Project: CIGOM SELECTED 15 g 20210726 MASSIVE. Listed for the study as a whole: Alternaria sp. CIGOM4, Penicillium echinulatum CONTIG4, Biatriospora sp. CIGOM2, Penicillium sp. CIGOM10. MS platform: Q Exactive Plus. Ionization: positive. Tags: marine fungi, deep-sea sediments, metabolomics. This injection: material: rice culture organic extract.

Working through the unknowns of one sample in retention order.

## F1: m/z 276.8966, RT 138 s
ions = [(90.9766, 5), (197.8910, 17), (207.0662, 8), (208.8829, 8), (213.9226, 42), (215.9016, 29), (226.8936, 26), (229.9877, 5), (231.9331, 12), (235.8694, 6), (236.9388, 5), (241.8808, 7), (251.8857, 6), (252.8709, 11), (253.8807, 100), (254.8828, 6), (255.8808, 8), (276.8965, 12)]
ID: Likely inorganic or metal-containing ion.

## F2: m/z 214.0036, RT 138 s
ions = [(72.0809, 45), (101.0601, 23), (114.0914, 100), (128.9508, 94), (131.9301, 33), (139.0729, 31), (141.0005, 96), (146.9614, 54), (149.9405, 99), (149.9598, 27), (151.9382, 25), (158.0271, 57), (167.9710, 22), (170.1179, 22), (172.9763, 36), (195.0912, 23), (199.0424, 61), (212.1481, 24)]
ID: No confident match or formula.

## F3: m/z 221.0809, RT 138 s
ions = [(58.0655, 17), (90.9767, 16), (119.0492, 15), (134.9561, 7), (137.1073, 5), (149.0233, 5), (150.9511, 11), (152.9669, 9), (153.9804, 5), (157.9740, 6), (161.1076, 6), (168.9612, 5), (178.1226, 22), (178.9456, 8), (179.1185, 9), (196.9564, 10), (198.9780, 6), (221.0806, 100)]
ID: Small ions: 58.0655 C3H8N+.
